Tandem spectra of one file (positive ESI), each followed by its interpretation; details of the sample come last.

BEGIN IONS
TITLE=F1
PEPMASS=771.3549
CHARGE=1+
62.9283 1
62.9435 2
111.9498 2
158.1134 2
183.0216 2
183.0384 2
224.9224 2
271.0413 3 C9H12NaO8+
523.3032 15
685.3472 5 C34H53O14+ (C5H3Na lost)
727.3656 29 C38H56NaO12+ (CO2 lost)
771.3543 100 C39H56NaO14+ precursor
END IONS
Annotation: Tentative composition C39H56NaO14+. (p = 0.67). Observed at 6.5 min.

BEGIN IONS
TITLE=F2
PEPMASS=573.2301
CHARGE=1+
57.0705 2 C4H9+
85.1017 2 C6H13+
95.0858 2 C7H11+
111.0805 6 C7H11O+
115.1116 2 C7H15O+
116.9444 2
123.0809 3 C8H11O+
129.0907 5 C7H13O2+
135.1166 2 C10H15+
139.0752 3 C8H11O2+
155.0107 2
165.0911 2 C10H13O2+
168.1901 2
185.1529 5 C11H21O2+
189.1267 3 C13H17O+
283.1688 2 C19H23O2+
313.2715 12
341.2119 3 C22H29O3+
369.2043 4 C21H30NaO4+
387.2166 3
481.2939 6
499.1566 19 C24H28NaO10+ (C4H10O lost)
499.3068 6
527.2246 3 C27H36NaO9+ (CH2O2 lost)
527.7244 2
543.2146 3
555.2258 3
573.2296 100 C28H38NaO11+ precursor
END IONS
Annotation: Tentative composition C28H38NaO11+. (p = 0.58). Observed at 6.5 min.

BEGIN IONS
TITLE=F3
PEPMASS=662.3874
111.0806 95 C7H11O+
112.0839 17
123.0804 61 C8H11O+
135.0801 13 C9H11O+
137.0961 22 C9H13O+
139.0748 34 C8H11O2+
165.0907 18 C10H13O2+
187.1113 14 C13H15O+
189.1269 33 C13H17O+
281.1888 14 C20H25O+
323.1998 14 C22H27O2+
342.2148 17
369.2057 14 C23H29O4+
370.2091 20 C15H32NO9+
387.2167 19 C23H31O5+
388.2188 23 C15H34NO10+
421.2724 13 C28H37O3+
422.2759 18 C20H40NO8+
423.2897 24 C28H39O3+
440.2884 28
446.2758 15 C22H40NO8+
447.2912 28
464.2874 37 C22H42NO9+ (C14H14O lost)
465.2995 100 C30H41O4+ (C6H15NO6 lost)
481.2924 25
482.2983 84 C22H44NO10+ (C14H12 lost)
483.3102 66 C30H43O5+ (C6H13NO5 lost)
500.3081 18
END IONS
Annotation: The ion is C36H56NO10+. This scan alone may not settle the call. (p = 0.97). Observed at 6.5 min.

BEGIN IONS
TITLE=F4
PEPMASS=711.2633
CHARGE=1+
137.0594 15 C8H9O2+
147.0440 10 C9H7O2+
151.0753 10 C9H11O2+
153.0544 28 C8H9O3+
161.0596 13 C10H9O2+
167.0701 77 C9H11O3+
175.0752 72 C11H11O2+
179.0701 14 C10H11O3+
187.0750 17 C12H11O2+
191.0702 16 C11H11O3+
193.0856 51 C11H13O3+
199.0746 16 C13H11O2+
291.1011 14 C19H15O3+
307.0959 36 C19H15O4+
309.1134 9 C19H17O4+
311.1273 30 C19H19O4+
319.0960 98 C20H15O4+
320.1021 13
321.1115 36 C20H17O4+
323.1271 15 C20H19O4+
339.1223 86 C20H19O5+
340.1301 39 C20H20O5+•
341.1376 15 C20H21O5+
351.1221 100 C21H19O5+
352.1297 48 C21H20O5+•
353.1378 27 C21H21O5+
355.1555 9 C21H23O5+
670.3566 9
END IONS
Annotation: Tentative composition C37H43O14+. (p = 0.88). Observed at 6.6 min.

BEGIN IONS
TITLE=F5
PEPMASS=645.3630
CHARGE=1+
50.0382 2
121.0649 10 C8H9O+
123.0805 100 C8H11O+
132.0198 3
149.0958 6 C10H13O+
173.9850 3
176.0702 34
177.0736 11
189.1265 3
334.8824 3
334.9166 6
468.1581 3
469.1679 7
483.3098 3
512.8598 3
645.3623 24 C36H53O10+ precursor
END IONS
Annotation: Tentative composition C36H53O10+. This ion alone may not settle the call. (p = 0.64). Observed at 6.6 min.

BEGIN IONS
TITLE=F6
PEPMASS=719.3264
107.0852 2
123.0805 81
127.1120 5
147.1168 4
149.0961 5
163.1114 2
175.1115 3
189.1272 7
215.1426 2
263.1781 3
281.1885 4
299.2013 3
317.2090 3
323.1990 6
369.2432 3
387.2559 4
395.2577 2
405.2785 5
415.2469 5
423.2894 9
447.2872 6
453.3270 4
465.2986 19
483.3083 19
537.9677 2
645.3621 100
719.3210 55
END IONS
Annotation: Candidate ion formulas, none certain: C39H51N4O5S2+ (100% of fragment height). Observed at 6.6 min.

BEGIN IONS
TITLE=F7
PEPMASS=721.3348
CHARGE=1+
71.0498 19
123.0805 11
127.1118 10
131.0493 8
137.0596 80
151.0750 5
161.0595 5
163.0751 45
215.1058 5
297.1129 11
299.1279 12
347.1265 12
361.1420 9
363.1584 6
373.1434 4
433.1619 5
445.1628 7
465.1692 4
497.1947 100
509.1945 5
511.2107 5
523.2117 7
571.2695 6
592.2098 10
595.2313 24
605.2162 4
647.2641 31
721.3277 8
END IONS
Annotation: Low-mass fragments fit 123.0805 C8H11O+, 71.0498 C4H7O+. Candidate ion formulas, none certain: C37H54O12P+ (100% of fragment height). Observed at 6.7 min.

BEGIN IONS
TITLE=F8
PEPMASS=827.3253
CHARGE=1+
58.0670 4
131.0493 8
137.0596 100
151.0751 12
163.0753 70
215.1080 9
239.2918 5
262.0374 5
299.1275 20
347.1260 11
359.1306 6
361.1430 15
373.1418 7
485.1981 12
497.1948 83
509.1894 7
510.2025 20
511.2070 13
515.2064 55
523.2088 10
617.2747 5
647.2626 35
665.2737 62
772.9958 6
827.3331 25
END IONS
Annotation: Neutral losses: C6H10O5 to 665.2737, C6H12O6 to 647.2626. Observed at 6.7 min.

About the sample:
Species: Veronicastrum virginicum
MS platform: Orbitrap Fusion
Setting: botanical garden, adult live plants
Material: stem
Project: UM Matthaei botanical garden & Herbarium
